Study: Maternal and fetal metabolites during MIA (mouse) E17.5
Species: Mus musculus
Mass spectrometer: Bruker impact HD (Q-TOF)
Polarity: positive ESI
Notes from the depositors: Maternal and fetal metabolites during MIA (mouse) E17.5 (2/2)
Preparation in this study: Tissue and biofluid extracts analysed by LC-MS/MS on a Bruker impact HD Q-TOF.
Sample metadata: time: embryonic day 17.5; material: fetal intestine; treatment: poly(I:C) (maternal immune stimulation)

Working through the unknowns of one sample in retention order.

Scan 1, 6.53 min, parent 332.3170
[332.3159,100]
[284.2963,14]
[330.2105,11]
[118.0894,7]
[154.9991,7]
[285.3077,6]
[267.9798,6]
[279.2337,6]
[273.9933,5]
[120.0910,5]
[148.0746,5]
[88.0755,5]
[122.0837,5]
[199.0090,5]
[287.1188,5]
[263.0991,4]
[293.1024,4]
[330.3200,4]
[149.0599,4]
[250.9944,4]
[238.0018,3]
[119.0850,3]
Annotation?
Tentative composition C19H42NO3+. This scan alone may not settle the call.

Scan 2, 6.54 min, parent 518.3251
[518.3239,100] precursor
[184.0728,36] C5H15NO4P+
[104.1068,21] C5H14NO+
[516.3086,20]
[500.3105,6]
[125.0001,6] C2H6O4P+
[146.9801,4]
[86.0980,3]
[457.2356,2]
[458.2350,2]
[501.3212,2]
[105.1081,2]
[335.2621,2]
[333.2421,2] C21H33O3+
[185.0768,1]
[258.1137,1] C15H16NO3+
[398.8525,1]
[166.0586,1]
[312.2572,1]
[454.5476,1]
[401.2220,1]
[79.0591,1]
[129.0890,1]
[311.2632,1]
[472.1322,1]
[474.2392,1]
[107.0848,1]
[447.1910,1]
What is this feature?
Ion C26H49NO7P+, likely [M+H]+ of C26H48NO7P; structure open. Class: Glycerophospholipids. Confidence 0.94.

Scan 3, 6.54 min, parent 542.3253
[542.3256,100] precursor
[184.0739,66] C5H15NO4P+
[104.1064,22] C5H14NO+
[540.3066,9]
[86.0960,5] C5H12N+
[509.9974,5]
[185.0791,5]
[524.3170,4] C28H47NO6P+
[499.4833,4]
[507.4940,3]
[471.2638,3] C28H40O4P+
[497.7400,3]
[335.2581,3]
[311.1978,2]
[132.0842,2]
[481.2290,2]
[153.9128,2]
[395.0972,2]
[135.0852,2]
[478.4932,2]
[105.1146,2]
[153.0404,2]
[198.1292,2]
[498.6885,2]
[526.5243,2]
[539.2098,2]
[154.1573,2]
[493.2686,2]
Best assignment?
Probably LPC 20:5, C28H48NO7P, as [M+H]+. Confidence 0.76.

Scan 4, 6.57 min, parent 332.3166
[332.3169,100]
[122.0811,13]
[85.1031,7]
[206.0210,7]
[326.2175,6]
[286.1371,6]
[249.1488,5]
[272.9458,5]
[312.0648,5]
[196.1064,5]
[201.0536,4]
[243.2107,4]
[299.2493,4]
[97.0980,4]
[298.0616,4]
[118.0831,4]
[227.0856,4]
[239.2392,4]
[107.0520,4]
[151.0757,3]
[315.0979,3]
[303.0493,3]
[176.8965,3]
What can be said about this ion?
Tentative composition C19H42NO3+.

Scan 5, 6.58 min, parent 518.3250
[518.3237,100] precursor
[184.0739,69] C5H15NO4P+
[104.1060,17]
[125.0005,8] C2H6O4P+
[500.3233,5]
[516.2961,4]
[86.0945,3]
[146.9823,3]
[516.2513,3]
[185.0794,2]
[447.1831,2]
[247.9914,2]
[186.0736,2]
[258.1168,2]
[112.9571,2]
[405.1527,2]
[501.3206,2]
[87.1033,2]
[236.0945,2]
[121.0995,2]
[471.2500,2]
[455.7550,2]
[516.7418,2]
[81.0714,2]
[107.0853,2]
[166.0571,2]
[276.1421,1]
[498.4993,1]
Annotation?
Ion C26H49NO7P+, likely [M+H]+ of C26H48NO7P; structure open. Class: Glycerophospholipids. This scan alone may not settle the call. Confidence 0.79.

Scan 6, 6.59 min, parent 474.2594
[474.2589,100] precursor
[431.2160,81] C19H37NaO7P+
[311.2626,24]
[471.7508,17]
[432.2173,16]
[447.1839,14]
[471.2492,10]
[413.2090,8] C19H35NaO6P+
[228.9800,8]
[351.2458,8]
[120.9658,6]
[311.2253,6]
[184.0736,6]
[136.9321,5]
[308.9430,5]
[414.2241,5]
[448.1799,5]
[445.3274,4]
[252.9088,4]
[196.9536,4]
[472.3004,4]
[210.9736,3]
[294.1183,3]
[470.6794,3]
[241.1413,3]
[391.1514,3]
[145.9956,3]
[190.9521,3]
Which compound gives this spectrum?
Probably LPE 16:1, C21H42NO7P, as [M+Na]+. Confidence 0.74.

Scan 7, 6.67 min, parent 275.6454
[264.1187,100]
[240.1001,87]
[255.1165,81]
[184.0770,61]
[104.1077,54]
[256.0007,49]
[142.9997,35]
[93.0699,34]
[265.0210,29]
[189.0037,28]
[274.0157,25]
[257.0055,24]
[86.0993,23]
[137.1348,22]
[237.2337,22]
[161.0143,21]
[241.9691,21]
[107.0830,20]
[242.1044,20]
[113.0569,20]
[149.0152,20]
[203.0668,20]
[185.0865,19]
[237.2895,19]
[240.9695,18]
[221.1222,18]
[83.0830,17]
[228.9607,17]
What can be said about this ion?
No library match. No formula scored well.

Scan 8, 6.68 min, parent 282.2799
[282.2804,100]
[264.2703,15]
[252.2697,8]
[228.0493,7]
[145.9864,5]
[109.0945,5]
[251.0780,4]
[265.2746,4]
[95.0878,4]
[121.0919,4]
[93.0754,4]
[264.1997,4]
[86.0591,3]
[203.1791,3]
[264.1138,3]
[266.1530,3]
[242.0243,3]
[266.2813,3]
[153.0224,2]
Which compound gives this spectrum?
Ion C18H36NO+, likely [M+H]+ of C18H35NO; structure open.

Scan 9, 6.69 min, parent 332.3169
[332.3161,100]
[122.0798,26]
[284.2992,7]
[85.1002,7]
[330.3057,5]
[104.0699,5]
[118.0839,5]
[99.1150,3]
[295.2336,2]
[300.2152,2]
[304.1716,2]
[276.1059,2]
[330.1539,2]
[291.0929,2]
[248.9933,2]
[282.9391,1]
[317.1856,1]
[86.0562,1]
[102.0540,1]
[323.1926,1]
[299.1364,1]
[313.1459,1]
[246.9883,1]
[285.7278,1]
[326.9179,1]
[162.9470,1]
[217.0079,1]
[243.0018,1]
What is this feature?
Tentative composition C19H42NO3+. This scan alone may not settle the call.

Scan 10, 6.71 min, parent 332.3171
[332.3173,100] precursor
[122.0823,26] C4H12NO3+
[330.3012,6]
[284.2923,5]
[149.0610,4]
[314.3057,2] C19H40NO2+
[277.0881,2]
[118.0832,2]
[298.0107,2]
[314.1947,2]
[240.0335,2]
[323.1786,2]
[252.2695,2] C17H34N+
[310.0820,2]
[311.6602,2]
[186.8880,2]
[297.2496,1]
[224.0065,1]
[278.9278,1]
[186.9269,1]
[222.0777,1]
[104.1061,1]
[151.0525,1]
[81.0677,1]
[156.1434,1]
[159.1182,1]
[217.1953,1]
[152.1975,1]
Annotation?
Tentative composition C19H42NO3+. Confidence 0.82.

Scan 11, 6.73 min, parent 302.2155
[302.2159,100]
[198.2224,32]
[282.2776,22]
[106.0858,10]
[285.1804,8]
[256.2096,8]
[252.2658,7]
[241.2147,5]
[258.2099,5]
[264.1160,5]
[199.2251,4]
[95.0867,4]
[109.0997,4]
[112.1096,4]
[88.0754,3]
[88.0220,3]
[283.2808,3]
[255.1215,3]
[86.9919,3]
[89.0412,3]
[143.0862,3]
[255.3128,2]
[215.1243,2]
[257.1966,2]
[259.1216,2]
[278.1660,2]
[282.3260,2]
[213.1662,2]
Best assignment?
Tentative composition C16H32NO2S+. This scan alone may not settle the call.

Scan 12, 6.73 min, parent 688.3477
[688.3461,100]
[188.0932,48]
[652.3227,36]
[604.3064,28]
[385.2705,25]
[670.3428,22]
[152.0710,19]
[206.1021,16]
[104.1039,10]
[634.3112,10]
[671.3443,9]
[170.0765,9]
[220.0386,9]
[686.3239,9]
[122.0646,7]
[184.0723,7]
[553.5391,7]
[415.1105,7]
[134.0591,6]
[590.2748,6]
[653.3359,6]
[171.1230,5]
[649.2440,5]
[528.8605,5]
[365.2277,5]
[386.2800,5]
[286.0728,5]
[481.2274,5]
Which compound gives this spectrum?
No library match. No formula scored well.

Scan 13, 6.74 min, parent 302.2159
[302.2151,100] precursor
[285.1890,13] C16H29O2S+
[106.0859,8] C4H12NO2+
[198.2209,5] C13H28N+
[95.0862,5] C7H11+
[256.2112,4] C15H30NS+
[282.2847,4]
[107.0870,3]
[257.2151,3]
[109.1006,3] C8H13+
[196.2121,3]
[264.1168,2]
[184.0672,2]
[123.1169,2] C9H15+
[111.1271,2]
[88.0375,2]
[284.2581,1]
[276.9581,1]
[109.1185,1]
[81.0660,1]
[144.0886,1]
[275.2100,1]
[283.2805,1]
[122.1050,1]
[241.2177,1] C15H29O2+
[259.0833,1]
[97.1019,1] C7H13+
[87.0249,1]
What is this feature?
Ion C16H32NO2S+, likely [M+H]+ of C16H31NO2S; structure open. Class: Carboxylic acids and derivatives. This scan alone may not settle the call. Confidence 0.85.
Possible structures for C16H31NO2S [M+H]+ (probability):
2-dodecyl-1,3-thiazolidine-4-carboxylic acid, CCCCCCCCCCCCC1NC(C(=O)O)CS1 0.39
something else 0.61

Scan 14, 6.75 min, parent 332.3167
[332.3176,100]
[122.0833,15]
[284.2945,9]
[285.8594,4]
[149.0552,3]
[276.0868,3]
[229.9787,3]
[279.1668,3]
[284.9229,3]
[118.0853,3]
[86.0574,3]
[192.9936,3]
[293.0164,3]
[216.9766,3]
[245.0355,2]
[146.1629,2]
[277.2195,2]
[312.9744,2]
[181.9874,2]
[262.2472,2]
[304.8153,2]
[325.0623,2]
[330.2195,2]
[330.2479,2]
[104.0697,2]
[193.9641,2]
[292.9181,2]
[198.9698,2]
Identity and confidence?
Tentative composition C19H42NO3+.

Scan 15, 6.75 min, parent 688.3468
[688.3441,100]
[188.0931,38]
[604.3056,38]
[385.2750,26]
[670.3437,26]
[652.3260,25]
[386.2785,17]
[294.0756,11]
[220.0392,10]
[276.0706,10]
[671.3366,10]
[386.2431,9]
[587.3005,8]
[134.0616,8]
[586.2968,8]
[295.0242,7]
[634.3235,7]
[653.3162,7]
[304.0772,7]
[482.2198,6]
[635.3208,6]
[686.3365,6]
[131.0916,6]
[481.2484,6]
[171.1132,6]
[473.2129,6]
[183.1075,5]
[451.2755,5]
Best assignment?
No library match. No formula scored well. Losses from the precursor: 2 H2O to 652.3260.
